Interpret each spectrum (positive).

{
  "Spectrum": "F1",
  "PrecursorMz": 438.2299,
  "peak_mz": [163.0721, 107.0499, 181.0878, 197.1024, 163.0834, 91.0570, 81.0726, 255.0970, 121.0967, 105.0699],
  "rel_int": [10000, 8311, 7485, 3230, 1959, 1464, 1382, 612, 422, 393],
  "label": ["", "C7H7O+", "C10H13O3+", "", "", "", "", "", "", ""]
}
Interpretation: Best ion formula, uncertain: C26H32NO5+. This scan alone may not settle the call. (p = 0.72). RT = 6.2 min

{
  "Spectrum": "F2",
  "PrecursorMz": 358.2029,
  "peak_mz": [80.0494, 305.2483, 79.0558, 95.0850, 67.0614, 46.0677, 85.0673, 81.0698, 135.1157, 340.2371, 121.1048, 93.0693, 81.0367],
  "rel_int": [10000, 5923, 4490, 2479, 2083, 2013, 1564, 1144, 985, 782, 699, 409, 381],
  "label": ["C5H6N+", "", "C6H7+", "C7H11+", "", "", "", "C6H9+", "C10H15+", "", "", "C7H9+", ""]
}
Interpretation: Best ion formula, uncertain: C21H28NO4+. This scan alone may not settle the call. (p = 0.77). RT = 6.2 min

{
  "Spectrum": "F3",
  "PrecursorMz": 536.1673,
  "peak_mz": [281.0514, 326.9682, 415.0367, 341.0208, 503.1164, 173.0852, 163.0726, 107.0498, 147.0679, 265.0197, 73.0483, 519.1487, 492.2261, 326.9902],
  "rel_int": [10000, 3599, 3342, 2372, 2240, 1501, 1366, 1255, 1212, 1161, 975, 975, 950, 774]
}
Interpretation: Reads as siloxane background ion. (p = 0.95). RT = 6.2 min

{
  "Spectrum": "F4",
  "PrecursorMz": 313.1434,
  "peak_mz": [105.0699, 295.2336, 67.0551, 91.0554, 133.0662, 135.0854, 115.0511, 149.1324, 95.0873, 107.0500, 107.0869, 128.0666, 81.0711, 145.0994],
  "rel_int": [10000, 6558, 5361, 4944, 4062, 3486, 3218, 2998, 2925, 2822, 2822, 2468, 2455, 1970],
  "label": ["C8H9+", "", "C5H7+", "C7H7+", "C9H9O+", "", "", "C11H17+", "C7H11+", "C7H7O+", "C8H11+", "", "C6H9+", ""]
}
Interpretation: C19H21O4+; most likely C19H20O4 as [M+H]+. No structure assigned. (p = 0.81). RT = 6.2 min

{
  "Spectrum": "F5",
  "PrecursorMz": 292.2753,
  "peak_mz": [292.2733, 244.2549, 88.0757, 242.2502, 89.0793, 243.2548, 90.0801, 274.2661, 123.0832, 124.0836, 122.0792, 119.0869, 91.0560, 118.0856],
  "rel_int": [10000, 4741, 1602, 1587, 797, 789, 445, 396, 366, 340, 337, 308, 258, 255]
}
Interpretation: Low-mass fragments fit 88.0757 C4H10NO+. RT = 5.9 min

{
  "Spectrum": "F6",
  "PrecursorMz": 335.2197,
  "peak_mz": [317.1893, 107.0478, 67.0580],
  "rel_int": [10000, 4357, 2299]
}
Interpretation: Best ion formula, uncertain: C18H32NaO4+. Another ion of the same compound would help confirm this. RT = 6.2 min

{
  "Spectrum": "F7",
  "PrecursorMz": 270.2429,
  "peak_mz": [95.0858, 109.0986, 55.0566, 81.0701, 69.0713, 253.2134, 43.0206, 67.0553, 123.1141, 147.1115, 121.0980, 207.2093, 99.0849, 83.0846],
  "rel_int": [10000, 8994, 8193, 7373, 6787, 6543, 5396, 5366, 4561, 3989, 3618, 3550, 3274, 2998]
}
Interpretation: Ion formula C16H32NO2+; adduct and structure open. This scan alone may not settle the call. RT = 6.1 min

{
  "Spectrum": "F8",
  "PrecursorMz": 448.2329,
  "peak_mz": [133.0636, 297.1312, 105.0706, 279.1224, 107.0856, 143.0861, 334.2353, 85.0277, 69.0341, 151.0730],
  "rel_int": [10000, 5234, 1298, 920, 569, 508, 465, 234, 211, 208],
  "label": ["C9H9O+", "C15H21O6+", "C8H9+", "C15H19O5+", "C8H11+", "C11H11+", "C20H32NO3+", "", "", ""]
}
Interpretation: C24H34NO7+; most likely C24H30O7 as [M+NH4]+. No structure assigned. Class: Benzene and substituted derivatives. (p = 0.88). RT = 5.9 min

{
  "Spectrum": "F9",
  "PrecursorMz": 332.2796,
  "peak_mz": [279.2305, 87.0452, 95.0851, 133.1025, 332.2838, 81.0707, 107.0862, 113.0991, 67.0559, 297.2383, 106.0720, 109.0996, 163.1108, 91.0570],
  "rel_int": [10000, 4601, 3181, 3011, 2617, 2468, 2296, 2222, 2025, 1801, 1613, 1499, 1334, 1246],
  "label": ["C18H31O2+ (2 H2O + NH3 lost)", "C4H7O2+", "C7H11+", "C10H13+", "precursor", "C6H9+", "C8H11+", "", "C5H7+", "", "", "", "C11H15O+", ""]
}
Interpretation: Best ion formula, uncertain: C18H38NO4+. (p = 0.83). RT = 6.1 min

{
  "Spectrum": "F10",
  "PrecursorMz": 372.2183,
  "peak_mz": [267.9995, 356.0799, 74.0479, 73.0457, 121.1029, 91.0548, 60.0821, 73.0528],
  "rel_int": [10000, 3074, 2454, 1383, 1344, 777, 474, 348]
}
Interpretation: Ion formula C22H30NO4+; adduct and structure open. Another ion of the same compound would help confirm this. Much of the strong signal is not assigned to this ion. RT = 6.2 min

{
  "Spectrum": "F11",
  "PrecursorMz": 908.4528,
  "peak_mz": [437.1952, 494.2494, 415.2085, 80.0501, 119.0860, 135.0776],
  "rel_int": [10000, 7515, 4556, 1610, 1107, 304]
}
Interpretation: Low-mass fragments fit 119.0860 C9H11+, 80.0501 C5H6N+. RT = 6.0 min

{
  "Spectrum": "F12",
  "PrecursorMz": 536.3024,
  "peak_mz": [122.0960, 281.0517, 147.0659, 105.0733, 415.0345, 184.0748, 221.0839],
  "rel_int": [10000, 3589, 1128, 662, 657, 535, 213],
  "label": ["C8H12N+", "", "C6H11O4+", "", "", "", ""]
}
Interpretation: Best ion formula, uncertain: C30H43NNaO6+. Another ion of the same compound would help confirm this. (p = 0.75). RT = 6.0 min

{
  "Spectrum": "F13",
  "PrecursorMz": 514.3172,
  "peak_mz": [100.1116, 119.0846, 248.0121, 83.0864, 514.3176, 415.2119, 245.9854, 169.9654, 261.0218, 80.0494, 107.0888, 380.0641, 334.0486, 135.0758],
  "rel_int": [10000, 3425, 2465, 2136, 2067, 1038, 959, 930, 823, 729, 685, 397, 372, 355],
  "label": ["C6H14N+", "C9H11+", "", "C6H11+", "precursor", "C24H31O6+ (C6H13N lost)", "", "", "", "C5H6N+", "", "", "", ""]
}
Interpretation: Best ion formula, uncertain: C30H44NO6+. (p = 0.81). RT = 6.0 min

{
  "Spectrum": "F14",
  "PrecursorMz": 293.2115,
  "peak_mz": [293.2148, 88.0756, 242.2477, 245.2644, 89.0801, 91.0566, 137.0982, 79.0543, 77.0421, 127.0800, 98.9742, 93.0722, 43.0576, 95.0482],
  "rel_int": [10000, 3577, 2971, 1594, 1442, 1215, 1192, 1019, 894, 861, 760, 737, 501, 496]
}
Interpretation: Ion formula C18H29O3+; adduct and structure open. This scan alone may not settle the call. Much of the strong signal is not assigned to this ion. RT = 5.9 min

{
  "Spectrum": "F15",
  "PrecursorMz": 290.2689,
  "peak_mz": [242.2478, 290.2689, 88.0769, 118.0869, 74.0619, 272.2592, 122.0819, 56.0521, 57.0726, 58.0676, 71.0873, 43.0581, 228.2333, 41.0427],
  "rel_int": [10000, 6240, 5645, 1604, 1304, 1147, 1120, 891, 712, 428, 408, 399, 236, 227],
  "label": ["C15H32NO+ (CH4O2 lost)", "precursor", "C4H10NO+", "C5H12NO2+", "", "C16H34NO2+ (H2O lost)", "C4H12NO3+", "", "", "", "", "", "", ""]
}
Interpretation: Best ion formula, uncertain: C16H36NO3+. (p = 0.50). RT = 5.9 min.
Ranked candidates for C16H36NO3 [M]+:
dodecyl-hydroxy-bis(2-hydroxyethyl)azanium, CCCCCCCCCCCC[N+](O)(CCO)CCO, p=0.43
other, p=0.57

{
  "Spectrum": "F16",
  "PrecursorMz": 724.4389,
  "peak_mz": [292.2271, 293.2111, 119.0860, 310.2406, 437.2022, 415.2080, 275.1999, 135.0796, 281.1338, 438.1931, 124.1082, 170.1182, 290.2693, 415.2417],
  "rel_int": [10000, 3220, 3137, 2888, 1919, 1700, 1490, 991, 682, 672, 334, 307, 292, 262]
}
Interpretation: Low-mass fragments fit 119.0860 C9H11+. Ranked ion formulas (unconfirmed): C35H67NO12P+, score 0.32. RT = 6.0 min

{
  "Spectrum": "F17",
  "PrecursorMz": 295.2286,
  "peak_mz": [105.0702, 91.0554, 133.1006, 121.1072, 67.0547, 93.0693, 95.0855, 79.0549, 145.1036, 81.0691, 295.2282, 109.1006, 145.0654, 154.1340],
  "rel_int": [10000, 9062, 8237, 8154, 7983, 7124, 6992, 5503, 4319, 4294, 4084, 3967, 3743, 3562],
  "label": ["C8H9+", "C7H7+", "C10H13+", "", "C5H7+", "C7H9+", "C7H11+", "C6H7+", "", "C6H9+", "precursor", "C8H13+", "C10H9O+", ""]
}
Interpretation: Best ion formula, uncertain: C18H31O3+. (p = 0.86). RT = 6.2 min

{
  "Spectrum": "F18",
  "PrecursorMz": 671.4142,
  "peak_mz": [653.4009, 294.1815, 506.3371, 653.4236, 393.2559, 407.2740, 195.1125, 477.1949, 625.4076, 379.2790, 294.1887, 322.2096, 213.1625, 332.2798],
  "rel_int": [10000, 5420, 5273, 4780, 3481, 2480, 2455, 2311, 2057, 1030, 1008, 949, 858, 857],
  "label": ["C35H53N6O6+ (H2O lost)", "C15H24N3O3+", "", "", "C25H33N2O2+", "", "C10H15N2O2+", "", "C34H53N6O5+ (CH2O2 lost)", "", "", "C12H28N5O5+", "C16H21+", ""]
}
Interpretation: C35H55N6O7+; most likely C35H54N6O7 as [M+H]+. No structure assigned. (p = 0.72). RT = 6.1 min

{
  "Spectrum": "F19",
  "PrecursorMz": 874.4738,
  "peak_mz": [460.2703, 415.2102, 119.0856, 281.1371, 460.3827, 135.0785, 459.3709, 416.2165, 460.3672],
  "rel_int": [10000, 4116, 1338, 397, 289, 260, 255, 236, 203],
  "label": ["C26H38NO6+", "", "C9H11+", "", "", "", "", "", ""]
}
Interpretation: C50H68NO12+; most likely C25H32O6 as [2M+NH4]+. No structure assigned. Another ion of the same compound would help confirm this. (p = 0.78). RT = 6.0 min

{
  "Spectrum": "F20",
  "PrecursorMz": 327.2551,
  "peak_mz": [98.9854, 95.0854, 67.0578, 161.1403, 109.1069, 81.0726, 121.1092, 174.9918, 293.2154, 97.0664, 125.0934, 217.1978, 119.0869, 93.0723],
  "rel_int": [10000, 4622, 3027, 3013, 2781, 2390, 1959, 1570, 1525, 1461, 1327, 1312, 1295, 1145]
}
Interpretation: Ion formula C19H35O4+; adduct and structure open. This scan alone may not settle the call. Much of the strong signal is not assigned to this ion. RT = 6.2 min

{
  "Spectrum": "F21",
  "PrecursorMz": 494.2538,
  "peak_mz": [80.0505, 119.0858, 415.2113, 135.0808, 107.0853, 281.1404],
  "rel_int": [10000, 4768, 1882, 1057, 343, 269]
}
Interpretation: Low-mass fragments fit 119.0858 C9H11+, 80.0505 C5H6N+. Ranked ion formulas (unconfirmed): C29H36NO6+, score 0.33. RT = 6.0 min

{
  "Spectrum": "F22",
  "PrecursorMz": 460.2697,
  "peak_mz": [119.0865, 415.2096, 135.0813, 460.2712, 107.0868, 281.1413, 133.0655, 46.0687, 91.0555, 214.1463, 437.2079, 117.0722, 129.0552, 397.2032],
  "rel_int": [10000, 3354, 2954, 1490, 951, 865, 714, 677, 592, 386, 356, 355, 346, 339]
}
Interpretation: Precursor loses C2H7N to 415.2096. Low-mass fragments fit 119.0865 C9H11+, 107.0868 C8H11+. RT = 6.0 min

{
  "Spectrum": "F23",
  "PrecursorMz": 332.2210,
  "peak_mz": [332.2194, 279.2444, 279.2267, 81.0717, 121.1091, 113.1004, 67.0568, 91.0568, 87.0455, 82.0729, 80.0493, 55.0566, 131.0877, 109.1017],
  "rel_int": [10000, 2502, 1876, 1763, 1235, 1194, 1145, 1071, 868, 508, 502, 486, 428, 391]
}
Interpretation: Ion formula C18H31NNaO3+; adduct and structure open. Another ion of the same compound would help confirm this. RT = 6.1 min

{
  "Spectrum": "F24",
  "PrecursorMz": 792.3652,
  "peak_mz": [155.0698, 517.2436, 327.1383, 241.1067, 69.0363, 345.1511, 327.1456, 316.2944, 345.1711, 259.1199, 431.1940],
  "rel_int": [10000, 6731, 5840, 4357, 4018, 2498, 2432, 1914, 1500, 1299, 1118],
  "label": ["C8H11O3+", "", "C23H19O2+", "C12H17O5+", "", "C23H21O3+", "C16H23O7+", "", "C20H25O5+", "C12H19O6+", "C20H31O10+"]
}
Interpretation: C36H58NO18+; most likely C36H54O18 as [M+NH4]+. No structure assigned. This scan alone may not settle the call. (p = 0.75). RT = 6.2 min.
Ranked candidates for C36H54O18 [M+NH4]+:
CC1CC(=O)OC(C)CC(=O)OC(C)CC(=O)OC(C)CC(=O)OC(C)CC(=O)OC(C)CC(=O)OC(C)CC(=O)OC(C)CC(=O)OC(C)CC(=O)O1 (in silico), p=0.13
other, p=0.87

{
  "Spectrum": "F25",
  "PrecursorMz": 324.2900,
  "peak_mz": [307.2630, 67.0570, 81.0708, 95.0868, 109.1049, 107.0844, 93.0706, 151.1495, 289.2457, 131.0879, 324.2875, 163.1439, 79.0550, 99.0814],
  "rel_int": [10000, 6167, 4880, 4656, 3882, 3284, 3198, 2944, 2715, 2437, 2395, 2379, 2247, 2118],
  "label": ["C20H35O2+ (NH3 lost)", "", "C6H9+", "C7H11+", "", "C8H11+", "C7H9+", "C11H19+", "", "", "precursor", "", "C6H7+", "C6H11O+"]
}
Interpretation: C20H38NO2+; most likely C20H34O2 as [M+NH4]+. No structure assigned. (p = 0.82). RT = 6.1 min

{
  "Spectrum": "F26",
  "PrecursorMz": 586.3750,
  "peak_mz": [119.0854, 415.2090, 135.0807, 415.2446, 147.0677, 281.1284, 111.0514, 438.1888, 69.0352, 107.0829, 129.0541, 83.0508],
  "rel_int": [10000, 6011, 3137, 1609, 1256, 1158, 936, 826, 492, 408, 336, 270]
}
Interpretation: Ranked ion formulas (unconfirmed): C34H52NO7+, score 0.37. RT = 6.1 min

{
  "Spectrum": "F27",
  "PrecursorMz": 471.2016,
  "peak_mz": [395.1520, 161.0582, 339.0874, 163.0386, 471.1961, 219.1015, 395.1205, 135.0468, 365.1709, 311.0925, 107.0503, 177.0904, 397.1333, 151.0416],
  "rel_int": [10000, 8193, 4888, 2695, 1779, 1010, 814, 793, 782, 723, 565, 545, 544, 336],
  "label": ["C23H23O6+ (C3H8O2 lost)", "", "C19H15O6+", "C9H7O3+", "", "C13H15O3+", "", "", "", "C18H15O5+", "C7H7O+", "C11H13O2+", "", ""]
}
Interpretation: Best ion formula, uncertain: C26H31O8+. (p = 0.84). RT = 5.9 min

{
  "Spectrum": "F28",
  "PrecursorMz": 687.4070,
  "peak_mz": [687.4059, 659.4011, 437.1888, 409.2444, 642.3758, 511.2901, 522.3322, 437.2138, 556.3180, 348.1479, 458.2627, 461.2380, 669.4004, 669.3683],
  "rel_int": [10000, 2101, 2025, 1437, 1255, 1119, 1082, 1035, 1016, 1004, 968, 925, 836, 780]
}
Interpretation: Precursor loses H2O to 669.4004. RT = 6.0 min

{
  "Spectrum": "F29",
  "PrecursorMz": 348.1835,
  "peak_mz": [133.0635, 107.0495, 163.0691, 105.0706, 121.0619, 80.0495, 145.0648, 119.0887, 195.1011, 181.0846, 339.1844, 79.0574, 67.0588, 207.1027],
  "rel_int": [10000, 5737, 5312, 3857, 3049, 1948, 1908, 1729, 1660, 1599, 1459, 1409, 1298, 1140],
  "label": ["C9H9O+", "C7H7O+", "", "C8H9+", "", "", "C10H9O+", "", "C11H15O3+", "C10H13O3+", "", "", "", "C12H15O3+"]
}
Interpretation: C19H26NO5+; most likely C19H22O5 as [M+NH4]+. No structure assigned. (p = 0.70). RT = 6.1 min.
Ranked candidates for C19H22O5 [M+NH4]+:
OCC(O)COc1ccc(Cc2ccc(OCC3CO3)cc2)cc1, p=0.09
OCC(O)COc1ccccc1Cc1ccccc1OCC1CO1, p=0.06
OCC(O)COc1ccccc1Cc1ccc(OCC2CO2)cc1, p=0.05
other, p=0.80

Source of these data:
Source given for the study: unidentified soil organisms
MS platform: TripleTOF 5600
This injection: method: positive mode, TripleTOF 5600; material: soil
Study: Nitrogen deposition soil samples
Tags: untargeted soil metabolomics
